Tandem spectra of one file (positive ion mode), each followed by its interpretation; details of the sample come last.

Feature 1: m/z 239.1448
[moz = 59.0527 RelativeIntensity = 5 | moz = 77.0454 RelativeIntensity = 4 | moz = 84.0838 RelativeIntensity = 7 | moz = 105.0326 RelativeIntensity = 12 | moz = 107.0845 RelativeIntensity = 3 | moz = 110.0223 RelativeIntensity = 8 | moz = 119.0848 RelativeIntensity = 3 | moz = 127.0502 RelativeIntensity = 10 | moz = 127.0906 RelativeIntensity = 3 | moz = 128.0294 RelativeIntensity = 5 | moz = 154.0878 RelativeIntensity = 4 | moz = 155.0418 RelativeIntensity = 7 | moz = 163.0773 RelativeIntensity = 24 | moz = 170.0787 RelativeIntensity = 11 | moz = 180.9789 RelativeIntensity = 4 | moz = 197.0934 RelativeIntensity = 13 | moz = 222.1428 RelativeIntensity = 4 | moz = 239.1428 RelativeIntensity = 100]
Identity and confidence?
Fragments with one fitting formula: 119.0848 C9H11+. It comes off at 3.5 min.

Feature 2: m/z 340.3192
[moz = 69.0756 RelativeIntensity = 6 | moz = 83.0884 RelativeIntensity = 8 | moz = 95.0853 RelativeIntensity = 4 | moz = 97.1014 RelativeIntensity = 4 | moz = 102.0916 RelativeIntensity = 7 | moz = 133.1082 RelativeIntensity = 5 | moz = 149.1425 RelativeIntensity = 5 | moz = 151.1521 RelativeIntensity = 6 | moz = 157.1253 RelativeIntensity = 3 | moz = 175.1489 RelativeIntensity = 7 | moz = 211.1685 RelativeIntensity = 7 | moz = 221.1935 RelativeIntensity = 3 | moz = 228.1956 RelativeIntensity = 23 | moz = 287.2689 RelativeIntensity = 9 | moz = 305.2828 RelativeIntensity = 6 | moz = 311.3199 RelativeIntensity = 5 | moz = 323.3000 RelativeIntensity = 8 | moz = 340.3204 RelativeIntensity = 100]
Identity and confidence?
Ion formula C21H42NO2+; adduct and structure open. A better scan would help confirm this. It comes off at 3.3 min.

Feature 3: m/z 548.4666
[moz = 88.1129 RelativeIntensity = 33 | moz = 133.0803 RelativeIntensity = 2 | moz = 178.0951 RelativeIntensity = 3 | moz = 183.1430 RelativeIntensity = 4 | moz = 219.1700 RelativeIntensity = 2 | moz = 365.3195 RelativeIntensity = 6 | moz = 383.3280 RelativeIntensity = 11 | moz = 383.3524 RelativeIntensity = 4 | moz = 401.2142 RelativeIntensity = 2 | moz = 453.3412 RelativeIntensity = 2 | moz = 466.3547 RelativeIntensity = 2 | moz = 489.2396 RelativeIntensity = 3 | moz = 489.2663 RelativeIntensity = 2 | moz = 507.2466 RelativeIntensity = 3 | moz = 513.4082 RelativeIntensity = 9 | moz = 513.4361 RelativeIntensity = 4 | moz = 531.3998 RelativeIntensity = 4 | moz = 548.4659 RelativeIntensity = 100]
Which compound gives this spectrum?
Tentative composition C34H62NO4+. It comes off at 4.1 min.

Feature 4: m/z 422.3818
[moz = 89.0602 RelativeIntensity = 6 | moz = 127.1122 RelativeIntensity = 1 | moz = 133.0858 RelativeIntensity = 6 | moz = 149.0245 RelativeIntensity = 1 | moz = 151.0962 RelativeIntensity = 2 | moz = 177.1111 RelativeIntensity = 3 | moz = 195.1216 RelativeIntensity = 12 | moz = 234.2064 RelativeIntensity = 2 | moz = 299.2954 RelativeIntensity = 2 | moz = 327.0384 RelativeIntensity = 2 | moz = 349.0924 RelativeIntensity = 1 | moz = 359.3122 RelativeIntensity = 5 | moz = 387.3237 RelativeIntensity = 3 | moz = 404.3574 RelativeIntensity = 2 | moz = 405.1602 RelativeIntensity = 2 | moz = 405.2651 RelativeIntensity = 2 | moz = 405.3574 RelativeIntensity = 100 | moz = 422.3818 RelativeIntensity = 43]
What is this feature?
Tentatively 2-[2-[2-(2-pentadecoxyethoxy)ethoxy]ethoxy]ethanol, CCCCCCCCCCCCCCCOCCOCCOCCOCCO or a related isomer (C23H48O5, [M+NH4]+). It comes off at 3.1 min.
Annotated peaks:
422.3818 = C23H52NO5+ precursor
405.3574 = C23H49O5+ (NH3 lost)
195.1216 = C8H19O5+
Chance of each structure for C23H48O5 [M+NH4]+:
2-[2-[2-(2-pentadecoxyethoxy)ethoxy]ethoxy]ethanol, CCCCCCCCCCCCCCCOCCOCCOCCOCCO (0.53)
other (0.47)

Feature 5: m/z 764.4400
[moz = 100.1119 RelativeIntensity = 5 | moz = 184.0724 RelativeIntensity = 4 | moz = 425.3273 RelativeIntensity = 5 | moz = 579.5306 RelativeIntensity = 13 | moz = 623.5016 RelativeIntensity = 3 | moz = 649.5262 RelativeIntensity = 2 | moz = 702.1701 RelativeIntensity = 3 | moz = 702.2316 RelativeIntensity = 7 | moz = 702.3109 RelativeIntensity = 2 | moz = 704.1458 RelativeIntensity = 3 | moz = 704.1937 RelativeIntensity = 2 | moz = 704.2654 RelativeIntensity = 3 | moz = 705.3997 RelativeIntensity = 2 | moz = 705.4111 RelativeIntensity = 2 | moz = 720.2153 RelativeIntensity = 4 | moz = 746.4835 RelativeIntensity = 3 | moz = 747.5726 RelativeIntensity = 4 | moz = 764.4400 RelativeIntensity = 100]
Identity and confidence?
Fragments with one fitting formula: 100.1119 C6H14N+. It comes off at 3.4 min.

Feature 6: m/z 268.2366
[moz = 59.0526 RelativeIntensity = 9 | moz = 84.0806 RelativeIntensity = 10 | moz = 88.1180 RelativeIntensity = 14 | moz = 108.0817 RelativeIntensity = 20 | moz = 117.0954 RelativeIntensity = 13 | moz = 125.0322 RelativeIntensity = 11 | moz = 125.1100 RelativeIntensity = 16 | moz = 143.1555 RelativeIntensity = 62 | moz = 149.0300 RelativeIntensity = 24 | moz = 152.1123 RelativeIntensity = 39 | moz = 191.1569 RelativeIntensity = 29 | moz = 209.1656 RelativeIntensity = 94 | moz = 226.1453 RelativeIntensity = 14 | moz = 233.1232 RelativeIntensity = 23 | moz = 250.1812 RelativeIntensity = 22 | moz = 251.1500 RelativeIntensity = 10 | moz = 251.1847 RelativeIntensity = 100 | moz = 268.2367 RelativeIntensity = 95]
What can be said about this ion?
Fragments with one fitting formula: 84.0806 C5H10N+. It comes off at 4.2 min.

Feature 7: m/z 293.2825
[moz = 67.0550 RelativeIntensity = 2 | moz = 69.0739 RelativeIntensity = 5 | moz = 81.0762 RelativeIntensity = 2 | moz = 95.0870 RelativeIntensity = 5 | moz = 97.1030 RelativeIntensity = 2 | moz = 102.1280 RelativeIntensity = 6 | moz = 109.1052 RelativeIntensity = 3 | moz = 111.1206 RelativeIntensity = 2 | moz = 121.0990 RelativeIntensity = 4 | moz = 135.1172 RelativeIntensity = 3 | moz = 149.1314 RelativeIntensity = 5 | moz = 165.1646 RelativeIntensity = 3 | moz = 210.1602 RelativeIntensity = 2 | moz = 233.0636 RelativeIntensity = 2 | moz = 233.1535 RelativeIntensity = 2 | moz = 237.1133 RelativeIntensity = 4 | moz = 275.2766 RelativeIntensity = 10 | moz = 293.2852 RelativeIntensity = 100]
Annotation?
Ion formula C20H37O+; adduct and structure open. A better scan would help confirm this. It comes off at 3.5 min.

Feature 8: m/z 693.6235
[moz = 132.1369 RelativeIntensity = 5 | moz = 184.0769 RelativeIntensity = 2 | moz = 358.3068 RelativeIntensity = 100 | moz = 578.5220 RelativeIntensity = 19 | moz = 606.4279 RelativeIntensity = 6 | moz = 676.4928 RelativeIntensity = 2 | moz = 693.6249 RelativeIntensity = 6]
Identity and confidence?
Tentative composition C44H82N2NaO2+. This ion alone may not settle the call. It comes off at 3.8 min.
Annotated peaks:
693.6249 = C44H82N2NaO2+ precursor
358.3068 = C22H41NNaO+

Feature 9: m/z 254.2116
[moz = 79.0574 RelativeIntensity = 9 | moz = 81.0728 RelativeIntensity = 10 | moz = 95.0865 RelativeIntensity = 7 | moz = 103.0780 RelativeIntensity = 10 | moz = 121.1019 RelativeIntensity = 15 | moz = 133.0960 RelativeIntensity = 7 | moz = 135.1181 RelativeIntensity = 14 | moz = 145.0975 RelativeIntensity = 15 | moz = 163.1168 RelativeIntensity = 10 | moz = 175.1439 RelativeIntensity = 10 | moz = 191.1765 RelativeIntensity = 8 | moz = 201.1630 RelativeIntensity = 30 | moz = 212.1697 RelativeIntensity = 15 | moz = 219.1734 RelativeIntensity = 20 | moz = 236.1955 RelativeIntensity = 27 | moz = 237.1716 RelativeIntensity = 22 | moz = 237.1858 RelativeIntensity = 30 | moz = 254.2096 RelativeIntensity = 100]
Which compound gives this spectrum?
Ion formula C15H28NO2+; adduct and structure open. It comes off at 2.9 min.

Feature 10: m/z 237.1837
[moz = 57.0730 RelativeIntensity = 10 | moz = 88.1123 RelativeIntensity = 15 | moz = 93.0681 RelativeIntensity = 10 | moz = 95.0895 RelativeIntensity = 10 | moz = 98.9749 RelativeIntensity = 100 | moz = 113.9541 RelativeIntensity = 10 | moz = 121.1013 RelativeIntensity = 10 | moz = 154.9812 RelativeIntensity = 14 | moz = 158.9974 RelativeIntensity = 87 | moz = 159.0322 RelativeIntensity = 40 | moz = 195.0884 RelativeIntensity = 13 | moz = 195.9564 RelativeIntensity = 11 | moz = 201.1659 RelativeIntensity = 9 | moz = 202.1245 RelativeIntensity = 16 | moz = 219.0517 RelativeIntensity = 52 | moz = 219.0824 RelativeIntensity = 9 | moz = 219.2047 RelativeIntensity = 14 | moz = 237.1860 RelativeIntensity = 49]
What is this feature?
Fragments with one fitting formula: 121.1013 C9H13+, 88.1123 C5H14N+. It comes off at 2.9 min.

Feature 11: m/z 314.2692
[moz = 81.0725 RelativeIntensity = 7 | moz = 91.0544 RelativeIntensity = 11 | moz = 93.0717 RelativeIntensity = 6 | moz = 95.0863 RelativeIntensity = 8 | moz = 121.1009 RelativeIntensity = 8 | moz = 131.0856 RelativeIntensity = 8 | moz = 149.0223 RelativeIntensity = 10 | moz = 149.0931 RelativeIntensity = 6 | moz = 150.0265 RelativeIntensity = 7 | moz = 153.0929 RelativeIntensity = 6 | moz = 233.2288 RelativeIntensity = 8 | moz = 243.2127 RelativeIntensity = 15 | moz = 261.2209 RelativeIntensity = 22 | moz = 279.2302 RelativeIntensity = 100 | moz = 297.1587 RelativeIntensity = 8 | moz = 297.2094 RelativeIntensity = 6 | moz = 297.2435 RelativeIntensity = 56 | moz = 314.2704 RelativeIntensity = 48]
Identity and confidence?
C18H36NO3+; most likely C18H32O3 as [M+NH4]+. No structure assigned. It comes off at 2.9 min.
Annotated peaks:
314.2704 = C18H36NO3+ precursor
297.2435 = C18H33O3+ (NH3 lost)
279.2302 = C18H31O2+ (H2O + NH3 lost)
261.2209 = C18H29O+ (2 H2O + NH3 lost)
131.0856 = C10H11+ (C8H25NO3 lost)
121.1009 = C9H13+ (C9H23NO3 lost)
95.0863 = C7H11+
91.0544 = C7H7+

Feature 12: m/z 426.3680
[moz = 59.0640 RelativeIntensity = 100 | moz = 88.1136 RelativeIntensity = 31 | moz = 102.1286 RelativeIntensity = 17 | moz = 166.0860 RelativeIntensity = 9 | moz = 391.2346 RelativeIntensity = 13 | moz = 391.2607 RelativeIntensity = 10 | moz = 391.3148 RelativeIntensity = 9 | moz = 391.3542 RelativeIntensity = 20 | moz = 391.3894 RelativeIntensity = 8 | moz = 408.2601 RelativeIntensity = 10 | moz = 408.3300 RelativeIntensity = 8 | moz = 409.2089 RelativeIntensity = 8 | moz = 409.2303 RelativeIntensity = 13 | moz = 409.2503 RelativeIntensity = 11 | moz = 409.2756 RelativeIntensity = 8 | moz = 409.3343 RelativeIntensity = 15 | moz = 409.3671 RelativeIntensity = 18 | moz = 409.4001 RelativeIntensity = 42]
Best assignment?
Fragments with one fitting formula: 102.1286 C6H16N+. It comes off at 4.0 min.

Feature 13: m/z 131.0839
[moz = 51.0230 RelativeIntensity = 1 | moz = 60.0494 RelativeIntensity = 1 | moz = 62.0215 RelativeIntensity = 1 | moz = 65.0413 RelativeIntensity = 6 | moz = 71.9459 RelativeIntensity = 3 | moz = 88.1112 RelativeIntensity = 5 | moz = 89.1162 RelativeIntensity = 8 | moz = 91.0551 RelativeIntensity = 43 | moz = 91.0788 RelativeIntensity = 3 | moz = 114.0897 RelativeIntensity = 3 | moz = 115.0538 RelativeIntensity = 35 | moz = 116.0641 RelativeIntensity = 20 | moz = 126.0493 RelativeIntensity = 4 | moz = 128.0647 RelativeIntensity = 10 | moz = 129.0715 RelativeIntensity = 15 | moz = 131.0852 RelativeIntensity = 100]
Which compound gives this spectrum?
Fragments with one fitting formula: 115.0538 C9H7+. It comes off at 2.9 min.

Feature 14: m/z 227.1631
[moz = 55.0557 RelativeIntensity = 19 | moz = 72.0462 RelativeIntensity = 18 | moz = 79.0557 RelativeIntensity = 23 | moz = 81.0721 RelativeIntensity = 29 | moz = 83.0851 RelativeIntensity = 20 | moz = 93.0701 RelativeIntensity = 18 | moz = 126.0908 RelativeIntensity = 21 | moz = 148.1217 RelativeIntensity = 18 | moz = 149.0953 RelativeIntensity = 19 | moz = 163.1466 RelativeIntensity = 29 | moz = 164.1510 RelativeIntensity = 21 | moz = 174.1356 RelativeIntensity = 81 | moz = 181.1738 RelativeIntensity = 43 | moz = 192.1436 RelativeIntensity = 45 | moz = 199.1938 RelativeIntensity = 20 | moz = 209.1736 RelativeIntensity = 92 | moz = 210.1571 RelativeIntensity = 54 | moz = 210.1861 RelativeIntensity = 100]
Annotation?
Tentative composition C13H23O3+. The call may need more than this one scan. Much of the strong signal is not assigned to this ion. It comes off at 3.2 min.

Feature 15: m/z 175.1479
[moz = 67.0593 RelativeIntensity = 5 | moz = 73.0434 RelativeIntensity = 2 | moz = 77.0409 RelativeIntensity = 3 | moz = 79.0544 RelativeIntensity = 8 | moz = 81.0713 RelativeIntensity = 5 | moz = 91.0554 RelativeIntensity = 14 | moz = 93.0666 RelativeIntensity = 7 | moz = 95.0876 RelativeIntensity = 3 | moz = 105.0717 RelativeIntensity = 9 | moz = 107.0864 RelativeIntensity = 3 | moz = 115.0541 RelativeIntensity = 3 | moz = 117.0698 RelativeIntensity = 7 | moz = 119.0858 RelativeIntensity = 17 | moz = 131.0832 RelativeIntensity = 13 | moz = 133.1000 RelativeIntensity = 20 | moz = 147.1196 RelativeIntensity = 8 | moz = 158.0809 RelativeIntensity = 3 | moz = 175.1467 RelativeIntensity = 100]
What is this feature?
Ion formula C13H19+; adduct and structure open. A better scan would help confirm this. It comes off at 3.0 min.

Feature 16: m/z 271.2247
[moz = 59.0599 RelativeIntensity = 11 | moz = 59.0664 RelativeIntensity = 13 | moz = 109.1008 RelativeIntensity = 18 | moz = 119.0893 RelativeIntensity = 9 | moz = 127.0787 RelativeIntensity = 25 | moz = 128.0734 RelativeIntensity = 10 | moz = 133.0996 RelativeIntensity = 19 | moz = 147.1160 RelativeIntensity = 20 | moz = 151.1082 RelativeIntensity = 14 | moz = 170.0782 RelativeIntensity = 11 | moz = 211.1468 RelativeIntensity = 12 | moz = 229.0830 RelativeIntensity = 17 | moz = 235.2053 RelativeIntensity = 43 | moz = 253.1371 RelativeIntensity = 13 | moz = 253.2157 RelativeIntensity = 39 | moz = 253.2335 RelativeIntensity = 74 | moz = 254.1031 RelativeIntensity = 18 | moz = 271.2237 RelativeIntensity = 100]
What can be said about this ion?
Fragments with one fitting formula: 109.1008 C8H13+, 59.0599 C2H7N2+. It comes off at 4.2 min.

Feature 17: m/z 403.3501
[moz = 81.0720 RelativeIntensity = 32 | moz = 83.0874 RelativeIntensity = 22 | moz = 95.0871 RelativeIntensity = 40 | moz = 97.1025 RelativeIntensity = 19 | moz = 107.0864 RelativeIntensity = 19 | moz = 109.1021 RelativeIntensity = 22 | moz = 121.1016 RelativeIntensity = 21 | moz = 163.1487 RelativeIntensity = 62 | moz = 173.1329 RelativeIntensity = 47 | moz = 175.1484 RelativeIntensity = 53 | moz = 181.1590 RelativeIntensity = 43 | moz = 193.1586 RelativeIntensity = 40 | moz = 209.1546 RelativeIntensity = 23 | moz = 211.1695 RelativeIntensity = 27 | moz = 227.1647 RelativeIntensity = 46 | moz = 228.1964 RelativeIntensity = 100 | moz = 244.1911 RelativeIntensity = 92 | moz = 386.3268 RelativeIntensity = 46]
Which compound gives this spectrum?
Fragments with one fitting formula: 173.1329 C13H17+, 163.1487 C12H19+, 121.1016 C9H13+, 109.1021 C8H13+, 107.0864 C8H11+. It comes off at 3.2 min.

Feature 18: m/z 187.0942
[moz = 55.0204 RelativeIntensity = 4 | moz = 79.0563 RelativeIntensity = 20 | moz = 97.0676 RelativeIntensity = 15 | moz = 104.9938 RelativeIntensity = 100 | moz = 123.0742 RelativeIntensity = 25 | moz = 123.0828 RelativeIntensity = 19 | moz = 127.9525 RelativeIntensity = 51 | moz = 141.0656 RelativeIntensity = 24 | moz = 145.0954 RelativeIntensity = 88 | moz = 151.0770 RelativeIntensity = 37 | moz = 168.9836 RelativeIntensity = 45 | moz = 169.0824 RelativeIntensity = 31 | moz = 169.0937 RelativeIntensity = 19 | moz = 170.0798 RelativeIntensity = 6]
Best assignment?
Losses from the precursor: H2O to 169.0824. Fragments with one fitting formula: 141.0656 C6H9N2O2+. It comes off at 3.5 min.

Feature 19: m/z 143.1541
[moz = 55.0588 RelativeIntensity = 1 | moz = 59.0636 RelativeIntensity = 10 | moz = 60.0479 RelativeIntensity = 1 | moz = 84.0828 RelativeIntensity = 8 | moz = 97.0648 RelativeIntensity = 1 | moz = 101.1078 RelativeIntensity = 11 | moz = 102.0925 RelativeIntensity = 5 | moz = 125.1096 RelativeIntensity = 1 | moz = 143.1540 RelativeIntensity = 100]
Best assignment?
Tentative composition C8H19N2+. The call may need more than this one scan. It comes off at 3.9 min.

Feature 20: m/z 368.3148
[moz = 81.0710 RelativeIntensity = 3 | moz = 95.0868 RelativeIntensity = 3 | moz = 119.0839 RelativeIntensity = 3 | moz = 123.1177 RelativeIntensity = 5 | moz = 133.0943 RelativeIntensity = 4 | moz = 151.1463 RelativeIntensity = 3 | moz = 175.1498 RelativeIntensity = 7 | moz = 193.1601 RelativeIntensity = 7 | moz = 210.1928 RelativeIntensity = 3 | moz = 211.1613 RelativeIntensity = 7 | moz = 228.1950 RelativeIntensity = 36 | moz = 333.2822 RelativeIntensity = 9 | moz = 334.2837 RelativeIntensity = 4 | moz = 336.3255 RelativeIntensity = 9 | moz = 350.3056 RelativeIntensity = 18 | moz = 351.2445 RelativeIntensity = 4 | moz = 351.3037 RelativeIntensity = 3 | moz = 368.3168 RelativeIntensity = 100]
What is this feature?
Losses from the precursor: H2O to 350.3056. Tentative formulas, best first: C22H42NO3+ (score 0.90, explains 33%). Top candidate: [M+H]+ of C22H41NO3. If C22H42NO3+: peaks explained: 350.3056 C22H40NO2+, 228.1950 C13H26NO2+, 123.1177 C9H15+. It comes off at 3.3 min.

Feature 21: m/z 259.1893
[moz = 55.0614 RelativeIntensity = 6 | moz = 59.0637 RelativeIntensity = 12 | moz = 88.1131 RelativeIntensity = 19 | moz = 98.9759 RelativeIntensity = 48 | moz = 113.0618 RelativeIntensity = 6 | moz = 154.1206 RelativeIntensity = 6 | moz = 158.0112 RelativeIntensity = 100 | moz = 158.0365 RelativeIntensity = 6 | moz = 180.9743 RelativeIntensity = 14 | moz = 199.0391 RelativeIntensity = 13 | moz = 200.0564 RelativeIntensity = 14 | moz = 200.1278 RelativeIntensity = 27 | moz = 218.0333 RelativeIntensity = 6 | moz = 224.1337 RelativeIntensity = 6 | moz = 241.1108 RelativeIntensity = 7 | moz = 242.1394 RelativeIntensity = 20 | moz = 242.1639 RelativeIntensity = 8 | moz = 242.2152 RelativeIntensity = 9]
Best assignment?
Fragments with one fitting formula: 88.1131 C5H14N+. It comes off at 4.1 min.

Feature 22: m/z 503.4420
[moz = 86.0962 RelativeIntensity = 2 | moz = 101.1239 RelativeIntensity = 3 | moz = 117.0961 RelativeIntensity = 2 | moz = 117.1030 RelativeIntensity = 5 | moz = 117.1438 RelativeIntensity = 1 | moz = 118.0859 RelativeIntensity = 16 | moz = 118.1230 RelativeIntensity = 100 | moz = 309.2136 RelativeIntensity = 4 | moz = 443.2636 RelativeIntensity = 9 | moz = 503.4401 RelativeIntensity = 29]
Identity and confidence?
Fragments with one fitting formula: 118.1230 C6H16NO+, 118.0859 C5H12NO2+. Tentative formulas, best first: C28H59N2O5+ (score 0.14, explains 66%). It comes off at 3.0 min.

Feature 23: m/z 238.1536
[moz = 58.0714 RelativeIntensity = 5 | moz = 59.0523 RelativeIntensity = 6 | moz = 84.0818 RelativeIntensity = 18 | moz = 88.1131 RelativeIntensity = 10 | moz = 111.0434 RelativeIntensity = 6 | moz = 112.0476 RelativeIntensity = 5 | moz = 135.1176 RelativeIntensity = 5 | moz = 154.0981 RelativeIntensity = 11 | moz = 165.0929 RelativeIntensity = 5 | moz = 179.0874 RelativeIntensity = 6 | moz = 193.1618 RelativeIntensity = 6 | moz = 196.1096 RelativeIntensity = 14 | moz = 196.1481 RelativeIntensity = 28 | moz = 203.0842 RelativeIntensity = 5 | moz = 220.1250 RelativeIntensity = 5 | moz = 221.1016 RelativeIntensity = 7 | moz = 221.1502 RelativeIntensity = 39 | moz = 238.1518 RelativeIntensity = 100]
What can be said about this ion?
Fragments with one fitting formula: 88.1131 C5H14N+, 84.0818 C5H10N+. It comes off at 2.7 min.

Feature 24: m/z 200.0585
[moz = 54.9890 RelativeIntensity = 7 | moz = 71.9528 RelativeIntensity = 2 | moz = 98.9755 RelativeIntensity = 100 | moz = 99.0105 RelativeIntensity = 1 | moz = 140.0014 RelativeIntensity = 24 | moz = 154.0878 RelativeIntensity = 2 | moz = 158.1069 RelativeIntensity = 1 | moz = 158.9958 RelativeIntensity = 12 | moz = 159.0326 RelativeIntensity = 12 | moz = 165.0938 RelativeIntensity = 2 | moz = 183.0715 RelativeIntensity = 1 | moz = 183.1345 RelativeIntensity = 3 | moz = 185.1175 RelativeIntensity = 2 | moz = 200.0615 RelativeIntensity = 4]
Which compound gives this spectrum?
Probably not a sample metabolite as such: calcium adduct ion, CaC7H14NO3+. It comes off at 4.2 min.

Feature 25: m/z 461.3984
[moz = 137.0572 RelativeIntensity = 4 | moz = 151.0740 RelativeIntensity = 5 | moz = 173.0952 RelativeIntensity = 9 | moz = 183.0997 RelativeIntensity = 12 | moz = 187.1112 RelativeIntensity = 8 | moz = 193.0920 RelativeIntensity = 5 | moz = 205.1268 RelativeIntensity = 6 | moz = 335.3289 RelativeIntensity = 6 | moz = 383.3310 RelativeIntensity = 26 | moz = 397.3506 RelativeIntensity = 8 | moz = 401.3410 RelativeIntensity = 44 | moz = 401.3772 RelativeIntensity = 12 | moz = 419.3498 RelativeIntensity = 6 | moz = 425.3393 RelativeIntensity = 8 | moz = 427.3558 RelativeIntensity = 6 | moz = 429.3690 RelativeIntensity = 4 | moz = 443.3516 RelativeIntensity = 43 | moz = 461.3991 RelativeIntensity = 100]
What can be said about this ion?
Losses from the precursor: C3H6 to 419.3498, C2H4O2 to 401.3772. It comes off at 4.1 min.

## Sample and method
Organism or sample type: Homo sapiens
Study design: Glioblastoma stem-like cells (GSC 8-11) were transduced with lentiviral shRNA against ACADM (two hairpins) or a scrambled control to see how lipid levels change when ACADM is knocked down. Each sample was split into four replicates for lipidomics.
Sample: strain: GSC 8-11; genotype: ACADM knockdown (shACADM4); material: cultured cells
Title: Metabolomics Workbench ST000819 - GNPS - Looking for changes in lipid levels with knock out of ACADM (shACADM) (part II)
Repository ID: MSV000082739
